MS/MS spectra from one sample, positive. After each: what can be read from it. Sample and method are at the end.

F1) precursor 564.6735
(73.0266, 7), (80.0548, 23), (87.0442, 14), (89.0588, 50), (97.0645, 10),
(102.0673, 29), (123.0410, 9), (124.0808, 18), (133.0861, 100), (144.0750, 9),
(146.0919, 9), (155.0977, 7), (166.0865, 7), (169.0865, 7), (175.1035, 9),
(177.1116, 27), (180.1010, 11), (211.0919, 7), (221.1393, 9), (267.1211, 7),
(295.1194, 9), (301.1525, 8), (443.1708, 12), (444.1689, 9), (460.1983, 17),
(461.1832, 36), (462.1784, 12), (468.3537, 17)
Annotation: Fragments with one fitting formula: 166.0865 C9H12NO2+, 146.0919 C5H12N3O2+, 133.0861 C6H13O3+, 97.0645 C6H9O+, 89.0588 C4H9O2+, 87.0442 C4H7O2+. Eluted at 4.9 min.

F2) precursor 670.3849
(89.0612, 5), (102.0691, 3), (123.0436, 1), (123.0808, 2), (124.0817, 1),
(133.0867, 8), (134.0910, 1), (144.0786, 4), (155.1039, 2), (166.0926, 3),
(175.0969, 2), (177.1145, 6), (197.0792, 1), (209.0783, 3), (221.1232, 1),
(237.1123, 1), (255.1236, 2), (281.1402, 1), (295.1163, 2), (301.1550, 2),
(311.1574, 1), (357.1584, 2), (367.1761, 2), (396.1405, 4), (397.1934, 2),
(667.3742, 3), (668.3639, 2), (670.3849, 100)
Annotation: No annotation. Eluted at 4.7 min.

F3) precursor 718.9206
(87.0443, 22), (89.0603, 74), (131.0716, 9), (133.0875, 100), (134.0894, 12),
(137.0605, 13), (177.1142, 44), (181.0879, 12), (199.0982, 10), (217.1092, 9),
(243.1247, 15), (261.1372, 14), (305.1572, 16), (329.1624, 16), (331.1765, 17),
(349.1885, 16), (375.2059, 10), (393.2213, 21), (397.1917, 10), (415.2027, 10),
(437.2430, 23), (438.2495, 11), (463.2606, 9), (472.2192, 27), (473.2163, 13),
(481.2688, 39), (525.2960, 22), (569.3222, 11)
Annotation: Fragments with one fitting formula: 89.0603 C4H9O2+, 87.0443 C4H7O2+. Eluted at 4.5 min.

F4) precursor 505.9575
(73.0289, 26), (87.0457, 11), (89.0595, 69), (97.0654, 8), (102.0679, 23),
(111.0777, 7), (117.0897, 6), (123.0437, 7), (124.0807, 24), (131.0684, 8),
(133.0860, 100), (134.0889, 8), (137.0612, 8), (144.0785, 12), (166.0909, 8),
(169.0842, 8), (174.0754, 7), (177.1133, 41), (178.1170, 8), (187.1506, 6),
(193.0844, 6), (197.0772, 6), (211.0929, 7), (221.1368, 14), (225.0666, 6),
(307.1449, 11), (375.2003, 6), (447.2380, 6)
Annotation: Fragments with one fitting formula: 133.0860 C6H13O3+, 97.0654 C6H9O+, 89.0595 C4H9O2+, 73.0289 C3H5O2+. Eluted at 4.8 min.

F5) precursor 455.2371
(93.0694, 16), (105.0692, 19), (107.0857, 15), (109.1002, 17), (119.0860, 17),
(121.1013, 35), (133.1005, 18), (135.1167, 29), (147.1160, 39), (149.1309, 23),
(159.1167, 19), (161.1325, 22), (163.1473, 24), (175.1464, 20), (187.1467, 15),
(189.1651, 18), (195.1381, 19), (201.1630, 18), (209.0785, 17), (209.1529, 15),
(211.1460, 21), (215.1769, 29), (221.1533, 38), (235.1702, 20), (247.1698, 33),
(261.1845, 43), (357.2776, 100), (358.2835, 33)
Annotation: Fragments with one fitting formula: 163.1473 C12H19+, 161.1325 C12H17+, 159.1167 C12H15+, 147.1160 C11H15+, 135.1167 C10H15+, 133.1005 C10H13+, 121.1013 C9H13+, 119.0860 C9H11+, 109.1002 C8H13+, 107.0857 C8H11+, 105.0692 C8H9+, 93.0694 C7H9+. Eluted at 5.4 min.

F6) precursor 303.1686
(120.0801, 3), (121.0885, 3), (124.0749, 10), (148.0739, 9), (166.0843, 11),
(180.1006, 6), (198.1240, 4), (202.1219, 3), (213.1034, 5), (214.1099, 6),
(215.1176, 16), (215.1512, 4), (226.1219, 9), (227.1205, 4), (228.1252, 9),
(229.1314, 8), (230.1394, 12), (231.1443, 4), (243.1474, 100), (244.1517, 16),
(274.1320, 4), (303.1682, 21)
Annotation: Mass differences fit C2H4O2 to 243.1474. Formula candidates: C10H28N2O6P+ (score 0.12, explains 35%). Eluted at 5.3 min.

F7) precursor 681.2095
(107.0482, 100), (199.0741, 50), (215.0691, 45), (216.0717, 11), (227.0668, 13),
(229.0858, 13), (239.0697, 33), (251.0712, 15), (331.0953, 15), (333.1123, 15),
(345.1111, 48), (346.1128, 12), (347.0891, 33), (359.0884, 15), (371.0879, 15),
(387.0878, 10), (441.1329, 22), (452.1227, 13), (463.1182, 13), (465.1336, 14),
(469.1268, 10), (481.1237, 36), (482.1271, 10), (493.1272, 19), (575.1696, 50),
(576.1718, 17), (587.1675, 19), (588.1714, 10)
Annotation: Formula candidates: C25H37N4O18+ (score 0.11, explains 100%). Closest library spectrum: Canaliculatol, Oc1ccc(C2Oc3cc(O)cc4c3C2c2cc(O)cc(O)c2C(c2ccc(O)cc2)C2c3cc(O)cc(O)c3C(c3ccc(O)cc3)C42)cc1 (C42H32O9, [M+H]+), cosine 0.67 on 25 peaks; too weak to name it. Eluted at 5.0 min.

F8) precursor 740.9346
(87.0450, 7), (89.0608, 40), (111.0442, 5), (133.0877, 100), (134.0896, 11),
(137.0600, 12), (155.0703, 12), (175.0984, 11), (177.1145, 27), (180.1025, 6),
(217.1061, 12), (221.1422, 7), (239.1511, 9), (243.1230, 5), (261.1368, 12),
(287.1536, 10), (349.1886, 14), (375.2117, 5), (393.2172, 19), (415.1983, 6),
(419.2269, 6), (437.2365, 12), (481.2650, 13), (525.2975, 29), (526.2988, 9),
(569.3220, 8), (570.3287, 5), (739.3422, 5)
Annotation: Fragments with one fitting formula: 155.0703 C8H11O3+, 137.0600 C8H9O2+. Eluted at 4.6 min.

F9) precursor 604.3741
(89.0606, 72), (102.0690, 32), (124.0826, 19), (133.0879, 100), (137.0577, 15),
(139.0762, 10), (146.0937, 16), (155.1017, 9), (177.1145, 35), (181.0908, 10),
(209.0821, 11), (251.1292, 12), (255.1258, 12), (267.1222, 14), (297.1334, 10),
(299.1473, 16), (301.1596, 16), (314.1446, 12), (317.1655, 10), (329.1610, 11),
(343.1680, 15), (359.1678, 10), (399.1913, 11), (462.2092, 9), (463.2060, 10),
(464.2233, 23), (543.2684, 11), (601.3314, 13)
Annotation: Not annotated. Eluted at 4.6 min.

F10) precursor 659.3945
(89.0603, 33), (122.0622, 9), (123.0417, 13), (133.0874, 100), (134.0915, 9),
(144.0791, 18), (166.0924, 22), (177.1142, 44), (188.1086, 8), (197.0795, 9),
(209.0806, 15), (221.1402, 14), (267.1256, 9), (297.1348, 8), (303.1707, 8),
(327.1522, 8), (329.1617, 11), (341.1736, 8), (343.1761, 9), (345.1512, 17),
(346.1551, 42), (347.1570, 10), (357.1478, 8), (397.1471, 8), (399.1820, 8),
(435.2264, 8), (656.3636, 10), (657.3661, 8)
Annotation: Fragments with one fitting formula: 89.0603 C4H9O2+. Eluted at 4.7 min.

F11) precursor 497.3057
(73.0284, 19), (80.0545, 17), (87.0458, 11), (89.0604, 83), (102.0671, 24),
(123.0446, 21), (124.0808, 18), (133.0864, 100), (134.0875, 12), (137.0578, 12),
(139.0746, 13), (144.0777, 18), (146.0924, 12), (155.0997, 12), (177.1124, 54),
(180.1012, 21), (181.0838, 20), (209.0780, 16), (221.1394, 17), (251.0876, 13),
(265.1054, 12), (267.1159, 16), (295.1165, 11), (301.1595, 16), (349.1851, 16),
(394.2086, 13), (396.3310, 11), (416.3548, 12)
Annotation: Fragments with one fitting formula: 133.0864 C6H13O3+, 73.0284 C3H5O2+. Eluted at 4.8 min.

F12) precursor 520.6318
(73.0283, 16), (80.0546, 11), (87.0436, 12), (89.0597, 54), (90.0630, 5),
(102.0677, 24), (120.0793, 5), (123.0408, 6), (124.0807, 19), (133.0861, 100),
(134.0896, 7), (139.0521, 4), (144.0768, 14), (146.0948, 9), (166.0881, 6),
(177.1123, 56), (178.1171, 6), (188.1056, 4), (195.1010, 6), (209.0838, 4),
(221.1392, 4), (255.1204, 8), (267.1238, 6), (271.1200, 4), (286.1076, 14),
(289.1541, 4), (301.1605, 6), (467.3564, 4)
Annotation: Fragments with one fitting formula: 133.0861 C6H13O3+, 89.0597 C4H9O2+, 87.0436 C4H7O2+, 73.0283 C3H5O2+. Eluted at 4.8 min.

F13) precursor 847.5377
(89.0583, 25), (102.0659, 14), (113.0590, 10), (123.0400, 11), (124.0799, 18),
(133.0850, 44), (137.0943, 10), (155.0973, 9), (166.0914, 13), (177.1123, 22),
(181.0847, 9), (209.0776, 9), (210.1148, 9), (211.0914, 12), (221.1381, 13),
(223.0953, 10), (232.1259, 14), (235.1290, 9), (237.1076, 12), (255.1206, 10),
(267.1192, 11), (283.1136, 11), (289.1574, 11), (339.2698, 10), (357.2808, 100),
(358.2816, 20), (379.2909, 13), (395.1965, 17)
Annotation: Fragments with one fitting formula: 102.0659 C3H8N3O+. Eluted at 5.4 min.

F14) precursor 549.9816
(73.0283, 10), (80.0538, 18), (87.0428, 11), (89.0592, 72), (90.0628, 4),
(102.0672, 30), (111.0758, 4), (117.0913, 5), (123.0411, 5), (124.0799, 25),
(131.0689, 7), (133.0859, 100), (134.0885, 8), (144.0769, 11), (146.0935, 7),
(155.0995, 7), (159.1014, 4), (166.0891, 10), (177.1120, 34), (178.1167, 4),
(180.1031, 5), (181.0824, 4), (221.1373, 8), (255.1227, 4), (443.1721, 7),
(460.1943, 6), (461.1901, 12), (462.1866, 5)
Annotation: Fragments with one fitting formula: 133.0859 C6H13O3+, 117.0913 C6H13O2+, 89.0592 C4H9O2+, 73.0283 C3H5O2+. Eluted at 4.9 min.

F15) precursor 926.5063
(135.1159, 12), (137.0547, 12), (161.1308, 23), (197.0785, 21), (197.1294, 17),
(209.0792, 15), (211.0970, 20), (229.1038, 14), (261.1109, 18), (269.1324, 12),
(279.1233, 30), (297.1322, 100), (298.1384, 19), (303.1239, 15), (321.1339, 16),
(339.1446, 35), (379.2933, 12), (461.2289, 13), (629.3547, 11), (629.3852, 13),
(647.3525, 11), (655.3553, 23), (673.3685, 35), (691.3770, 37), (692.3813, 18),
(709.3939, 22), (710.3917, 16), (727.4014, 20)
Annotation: Tentative composition C47H76NO17+. A better scan would help confirm this. Eluted at 5.3 min.
Peak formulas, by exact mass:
135.1159: C10H15+
211.0970: C11H15O4+
261.1109: C15H17O4+
269.1324: C21H17+
279.1233: C15H19O5+
297.1322: C15H21O6+
303.1239: C20H17NO2+•
321.1339: C17H21O6+
339.1446: C17H23O7+
629.3852: C33H57O11+
647.3525: C31H53NO13+•
673.3685: C33H55NO13+•
691.3770: C33H57NO14+•
710.3917: C33H60NO15+

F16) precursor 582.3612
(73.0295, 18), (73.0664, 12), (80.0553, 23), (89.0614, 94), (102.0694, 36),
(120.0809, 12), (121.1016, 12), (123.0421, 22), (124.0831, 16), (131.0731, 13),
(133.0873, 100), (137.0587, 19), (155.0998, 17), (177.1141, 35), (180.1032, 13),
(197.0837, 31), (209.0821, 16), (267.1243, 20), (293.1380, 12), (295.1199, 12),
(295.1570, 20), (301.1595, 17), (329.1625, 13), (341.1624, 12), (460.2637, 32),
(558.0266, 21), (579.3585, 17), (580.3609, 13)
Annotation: Fragments with one fitting formula: 121.1016 C9H13+, 120.0809 C8H10N+. Eluted at 4.6 min.

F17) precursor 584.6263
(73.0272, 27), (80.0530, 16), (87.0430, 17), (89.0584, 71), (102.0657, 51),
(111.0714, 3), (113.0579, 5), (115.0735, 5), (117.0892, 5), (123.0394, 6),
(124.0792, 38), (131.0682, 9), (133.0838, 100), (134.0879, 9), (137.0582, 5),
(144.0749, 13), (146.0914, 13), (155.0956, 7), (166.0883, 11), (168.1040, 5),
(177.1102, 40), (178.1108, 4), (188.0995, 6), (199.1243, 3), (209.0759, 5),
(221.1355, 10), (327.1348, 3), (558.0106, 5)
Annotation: Fragments with one fitting formula: 146.0914 C5H12N3O2+, 102.0657 C3H8N3O+. Eluted at 5.6 min.

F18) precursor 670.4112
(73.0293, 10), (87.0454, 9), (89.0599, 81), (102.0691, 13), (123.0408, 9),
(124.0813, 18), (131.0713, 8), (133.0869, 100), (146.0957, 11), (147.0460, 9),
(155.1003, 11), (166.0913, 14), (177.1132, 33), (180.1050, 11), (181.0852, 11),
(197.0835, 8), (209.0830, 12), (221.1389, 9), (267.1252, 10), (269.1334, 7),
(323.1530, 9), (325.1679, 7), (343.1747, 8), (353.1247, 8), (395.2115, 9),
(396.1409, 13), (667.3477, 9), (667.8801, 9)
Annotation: Fragments with one fitting formula: 146.0957 C10H12N+, 89.0599 C4H9O2+. Eluted at 4.7 min.

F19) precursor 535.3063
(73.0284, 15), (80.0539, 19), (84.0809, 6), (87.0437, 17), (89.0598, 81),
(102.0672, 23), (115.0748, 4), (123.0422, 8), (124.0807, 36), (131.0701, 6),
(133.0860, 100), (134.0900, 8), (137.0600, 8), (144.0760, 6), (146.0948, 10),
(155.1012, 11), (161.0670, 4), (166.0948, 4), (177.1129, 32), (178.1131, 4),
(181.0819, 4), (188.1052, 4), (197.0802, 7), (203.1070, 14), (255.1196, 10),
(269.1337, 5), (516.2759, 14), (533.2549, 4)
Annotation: Fragments with one fitting formula: 144.0760 C5H10N3O2+, 137.0600 C8H9O2+, 133.0860 C6H13O3+, 131.0701 C6H11O3+, 89.0598 C4H9O2+, 87.0437 C4H7O2+, 84.0809 C5H10N+, 73.0284 C3H5O2+. Eluted at 4.9 min.

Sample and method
Study organism: Homo sapiens
Acquired on: maXis
Method: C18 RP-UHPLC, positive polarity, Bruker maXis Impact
Extract: ethanol
Dataset: CIAO C18-LC-MS/MS Positive Polarity
